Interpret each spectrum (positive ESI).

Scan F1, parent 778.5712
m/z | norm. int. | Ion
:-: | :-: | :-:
146.980 | 0.540 | 
169.023 | 0.111 | 
184.072 | 1.000 | 
185.078 | 0.109 | 
199.150 | 0.146 | 
247.238 | 0.110 | 
264.268 | 0.152 | C18H34N+
307.293 | 0.121 | 
327.284 | 0.148 | 
339.285 | 0.113 | 
352.278 | 0.114 | 
354.189 | 0.107 | 
385.264 | 0.160 | 
387.287 | 0.596 | C25H39O3+
388.291 | 0.201 | 
389.304 | 0.153 | C25H41O3+
392.287 | 0.118 | 
478.328 | 0.135 | C24H49NO6P+
576.490 | 0.147 | 
577.513 | 0.165 | C37H69O4+
591.530 | 0.360 | C38H71O4+
592.538 | 0.181 | C34H75NO4P+
597.477 | 0.164 | 
599.497 | 0.461 | 
638.552 | 0.185 | 
639.567 | 0.228 | C43H75O3+
640.570 | 0.207 | 
723.490 | 0.414 | 
ID: Best ion formula, uncertain: C45H81NO7P+. RT = 557 s

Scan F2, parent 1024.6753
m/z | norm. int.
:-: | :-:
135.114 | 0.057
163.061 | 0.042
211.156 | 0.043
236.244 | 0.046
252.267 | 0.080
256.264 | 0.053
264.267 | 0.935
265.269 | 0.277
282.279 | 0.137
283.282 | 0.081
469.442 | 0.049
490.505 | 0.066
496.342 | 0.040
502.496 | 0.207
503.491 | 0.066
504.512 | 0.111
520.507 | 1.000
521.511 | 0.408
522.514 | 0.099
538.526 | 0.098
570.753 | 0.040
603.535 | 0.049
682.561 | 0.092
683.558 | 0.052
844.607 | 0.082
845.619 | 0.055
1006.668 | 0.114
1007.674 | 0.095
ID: The ion is C52H98NO18+. Some main peaks are unassigned, so the spectrum may be mixed. RT = 616 s

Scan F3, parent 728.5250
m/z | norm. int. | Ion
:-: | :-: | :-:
93.066 | 0.030 | 
95.081 | 0.064 | 
109.096 | 0.070 | 
121.095 | 0.061 | 
123.112 | 0.053 | 
133.093 | 0.039 | 
135.110 | 0.043 | 
147.110 | 0.029 | 
149.127 | 0.031 | 
155.003 | 0.039 | 
165.155 | 0.033 | 
184.064 | 0.186 | 
265.237 | 0.040 | 
292.289 | 0.050 | 
294.301 | 0.085 | 
306.265 | 0.045 | C16H36NO4+
307.282 | 0.157 | 
312.312 | 0.031 | 
337.258 | 1.000 | C17H37O6+
338.263 | 0.252 | 
339.272 | 0.298 | 
340.276 | 0.083 | 
390.259 | 0.067 | 
392.274 | 0.189 | C21H39NNaO4+
587.510 | 0.064 | 
588.517 | 0.031 | 
589.524 | 0.029 | 
591.507 | 0.035 | 
ID: Tentatively the lipid HexCer 32:0;O4 (C38H75NO10, [M+Na]+). Another ion of the same compound would help confirm this. Confidence 0.57. RT = 574 s

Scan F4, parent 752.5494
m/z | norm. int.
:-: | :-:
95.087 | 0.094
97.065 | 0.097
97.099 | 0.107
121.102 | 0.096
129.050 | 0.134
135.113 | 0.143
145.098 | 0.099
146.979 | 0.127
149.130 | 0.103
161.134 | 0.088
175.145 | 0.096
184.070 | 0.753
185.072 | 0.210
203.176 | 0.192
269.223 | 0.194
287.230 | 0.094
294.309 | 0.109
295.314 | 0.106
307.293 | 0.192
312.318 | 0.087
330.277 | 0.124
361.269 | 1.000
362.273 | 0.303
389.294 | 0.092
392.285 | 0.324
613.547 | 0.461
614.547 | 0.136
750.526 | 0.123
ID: Fragments with one fitting formula: 97.065 C6H9O+. Formula: undetermined. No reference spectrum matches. RT = 567 s

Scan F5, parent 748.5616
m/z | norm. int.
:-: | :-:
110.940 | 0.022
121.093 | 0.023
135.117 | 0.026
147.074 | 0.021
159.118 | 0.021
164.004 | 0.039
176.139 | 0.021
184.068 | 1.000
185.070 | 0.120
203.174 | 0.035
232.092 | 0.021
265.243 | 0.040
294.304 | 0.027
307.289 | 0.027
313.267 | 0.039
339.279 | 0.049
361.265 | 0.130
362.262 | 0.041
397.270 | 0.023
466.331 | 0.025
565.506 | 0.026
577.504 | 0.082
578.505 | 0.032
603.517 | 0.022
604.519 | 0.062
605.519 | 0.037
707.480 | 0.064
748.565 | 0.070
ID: Best ion formula, uncertain: C44H79NO6P+. Some main peaks are unassigned, so the spectrum may be mixed. RT = 587 s

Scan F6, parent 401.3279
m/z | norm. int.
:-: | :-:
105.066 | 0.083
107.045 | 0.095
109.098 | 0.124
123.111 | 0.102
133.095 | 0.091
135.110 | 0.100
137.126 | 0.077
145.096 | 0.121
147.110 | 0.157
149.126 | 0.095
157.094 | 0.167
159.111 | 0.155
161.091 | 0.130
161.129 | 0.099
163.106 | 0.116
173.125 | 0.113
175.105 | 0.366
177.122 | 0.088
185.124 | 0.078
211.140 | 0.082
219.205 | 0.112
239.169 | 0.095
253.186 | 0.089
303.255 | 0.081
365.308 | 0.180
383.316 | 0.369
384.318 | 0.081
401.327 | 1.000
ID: Losses from the precursor: H2O to 383.316. Fragments with one fitting formula: 163.106 C6H15N2O3+, 161.091 C6H13N2O3+, 145.096 C6H13N2O2+. Formula: undetermined. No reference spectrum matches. RT = 575 s

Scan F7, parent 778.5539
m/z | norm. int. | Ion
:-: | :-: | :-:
95.082 | 0.046 | 
97.099 | 0.048 | 
121.097 | 0.043 | 
124.997 | 0.049 | 
146.978 | 0.215 | C3HNO6+•
184.069 | 1.000 | 
185.073 | 0.043 | 
204.079 | 0.051 | 
265.251 | 0.044 | C18H33O+
307.289 | 0.044 | 
339.283 | 0.048 | 
340.282 | 0.067 | C20H38NO3+
352.277 | 0.056 | 
361.268 | 0.064 | 
387.282 | 0.281 | 
388.286 | 0.048 | 
389.291 | 0.043 | 
392.282 | 0.121 | 
467.245 | 0.044 | 
577.499 | 0.106 | 
591.520 | 0.404 | 
592.522 | 0.122 | 
593.543 | 0.046 | 
599.488 | 0.158 | 
639.555 | 0.119 | C39H75O6+
721.496 | 0.055 | C38H74O10P+
723.474 | 0.129 | 
775.591 | 0.061 | 
ID: Best ion formula, uncertain: C41H81NO10P+. This scan alone may not settle the call. Confidence 0.73. RT = 595 s

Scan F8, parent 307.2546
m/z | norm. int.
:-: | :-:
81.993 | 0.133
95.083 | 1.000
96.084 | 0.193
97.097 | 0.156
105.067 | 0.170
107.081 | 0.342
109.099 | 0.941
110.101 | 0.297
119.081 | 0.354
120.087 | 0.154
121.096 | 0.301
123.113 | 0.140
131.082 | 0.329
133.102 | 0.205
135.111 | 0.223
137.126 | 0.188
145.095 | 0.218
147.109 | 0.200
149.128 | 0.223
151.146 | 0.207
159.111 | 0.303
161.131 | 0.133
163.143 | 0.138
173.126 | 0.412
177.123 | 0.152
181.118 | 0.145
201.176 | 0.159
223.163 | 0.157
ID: Formula: undetermined. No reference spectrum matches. RT = 544 s

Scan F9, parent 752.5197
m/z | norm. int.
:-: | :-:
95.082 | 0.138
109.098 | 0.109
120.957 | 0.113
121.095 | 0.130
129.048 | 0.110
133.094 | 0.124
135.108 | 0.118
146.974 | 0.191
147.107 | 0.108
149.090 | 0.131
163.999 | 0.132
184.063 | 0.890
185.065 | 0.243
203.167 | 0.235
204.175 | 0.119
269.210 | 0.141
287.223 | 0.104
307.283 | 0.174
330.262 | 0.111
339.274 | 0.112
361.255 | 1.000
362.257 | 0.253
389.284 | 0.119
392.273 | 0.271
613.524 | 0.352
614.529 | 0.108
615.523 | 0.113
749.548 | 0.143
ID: Formula: undetermined. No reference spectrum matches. RT = 570 s

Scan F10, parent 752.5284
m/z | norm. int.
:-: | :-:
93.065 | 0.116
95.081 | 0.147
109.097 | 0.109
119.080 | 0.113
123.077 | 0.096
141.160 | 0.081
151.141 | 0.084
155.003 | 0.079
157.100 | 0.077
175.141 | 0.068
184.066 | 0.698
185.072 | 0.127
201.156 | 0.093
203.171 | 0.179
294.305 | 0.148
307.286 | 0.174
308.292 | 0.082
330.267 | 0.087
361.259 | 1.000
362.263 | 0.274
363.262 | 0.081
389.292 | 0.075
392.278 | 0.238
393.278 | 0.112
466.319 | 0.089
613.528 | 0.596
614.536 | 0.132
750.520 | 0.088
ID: Fragments with one fitting formula: 157.100 C12H13+, 119.080 C4H11N2O2+. Formula: undetermined. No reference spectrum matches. RT = 536 s

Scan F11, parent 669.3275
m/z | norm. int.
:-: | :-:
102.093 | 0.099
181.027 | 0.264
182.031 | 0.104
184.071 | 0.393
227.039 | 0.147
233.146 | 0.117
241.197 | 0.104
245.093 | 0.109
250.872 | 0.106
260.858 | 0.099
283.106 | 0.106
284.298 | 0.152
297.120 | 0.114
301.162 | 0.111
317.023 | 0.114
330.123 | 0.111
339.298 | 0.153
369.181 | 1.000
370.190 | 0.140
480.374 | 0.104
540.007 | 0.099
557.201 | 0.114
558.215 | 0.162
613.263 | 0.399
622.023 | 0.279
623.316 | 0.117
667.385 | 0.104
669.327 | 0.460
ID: Losses from the precursor: C4H8 to 613.263. Formula: undetermined. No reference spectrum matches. RT = 603 s

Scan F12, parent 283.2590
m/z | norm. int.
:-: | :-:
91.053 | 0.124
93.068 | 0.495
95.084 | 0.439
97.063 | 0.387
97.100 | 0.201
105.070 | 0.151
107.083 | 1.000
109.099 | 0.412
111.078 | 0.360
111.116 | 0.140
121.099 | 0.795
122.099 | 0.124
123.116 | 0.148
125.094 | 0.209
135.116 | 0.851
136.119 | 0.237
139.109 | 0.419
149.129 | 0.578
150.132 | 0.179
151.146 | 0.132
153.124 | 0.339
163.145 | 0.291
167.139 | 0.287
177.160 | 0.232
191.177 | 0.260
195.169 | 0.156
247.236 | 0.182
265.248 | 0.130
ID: Losses from the precursor: H2O to 265.248, 2 H2O to 247.236. Formula: undetermined. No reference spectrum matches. RT = 563 s

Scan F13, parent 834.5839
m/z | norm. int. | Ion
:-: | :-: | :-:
119.936 | 0.052 | 
123.116 | 0.052 | C9H15+
146.980 | 0.643 | C3HNO6+•
147.982 | 0.067 | 
184.019 | 0.066 | 
184.070 | 1.000 | 
185.076 | 0.062 | 
265.247 | 0.068 | 
325.919 | 0.051 | 
465.232 | 0.053 | 
629.545 | 0.146 | C41H73O4+
630.543 | 0.069 | C40H72NO4+
649.502 | 0.115 | C39H69O7+
650.512 | 0.071 | 
651.520 | 0.345 | 
652.527 | 0.188 | 
653.472 | 0.148 | 
655.482 | 0.070 | C41H68O4P+
773.492 | 0.176 | 
774.494 | 0.069 | 
774.577 | 0.054 | 
775.517 | 0.306 | 
776.514 | 0.214 | C41H77O11P+•
777.454 | 0.087 | 
777.524 | 0.076 | 
779.474 | 0.067 | 
832.571 | 0.120 | 
834.586 | 0.277 | precursor
ID: Best ion formula, uncertain: C44H85NO11P+. This scan alone may not settle the call. Confidence 0.70. RT = 614 s

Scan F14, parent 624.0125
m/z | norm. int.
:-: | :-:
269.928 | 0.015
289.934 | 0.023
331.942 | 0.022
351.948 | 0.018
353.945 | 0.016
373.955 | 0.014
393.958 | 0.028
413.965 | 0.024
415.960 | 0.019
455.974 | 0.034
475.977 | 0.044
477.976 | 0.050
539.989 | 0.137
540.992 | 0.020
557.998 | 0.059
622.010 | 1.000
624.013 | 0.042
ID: Reads as inorganic or metal-containing ion. Confidence 0.80. RT = 541 s

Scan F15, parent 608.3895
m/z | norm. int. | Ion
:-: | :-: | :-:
88.041 | 0.046 | 
104.050 | 0.048 | 
104.105 | 0.314 | 
105.107 | 0.048 | 
123.117 | 0.045 | C9H15+
124.998 | 0.072 | 
150.997 | 0.044 | 
153.061 | 0.040 | 
155.009 | 0.140 | C3H8O5P+
157.113 | 0.040 | 
180.786 | 0.038 | 
181.034 | 0.039 | 
184.073 | 1.000 | 
185.078 | 0.117 | 
200.973 | 0.039 | 
206.051 | 0.039 | 
211.101 | 0.040 | 
275.120 | 0.042 | 
355.335 | 0.043 | 
399.287 | 0.043 | C19H44O6P+
423.383 | 0.177 | C27H51O3+
424.389 | 0.047 | 
425.407 | 0.055 | 
437.383 | 0.042 | 
503.351 | 0.040 | 
523.225 | 0.081 | 
588.436 | 0.076 | 
606.448 | 0.250 | 
ID: Tentatively the lipid LPS 24:1 (C30H58NO9P, [M+H]+). Confidence 0.70. RT = 532 s

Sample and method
Organism or sample type: Homo sapiens
Mass spectrometer: maXis
This injection: method: organic extract, maXis; material: gastrointestinal mucosal biopsy or stool
Title: Human dataset
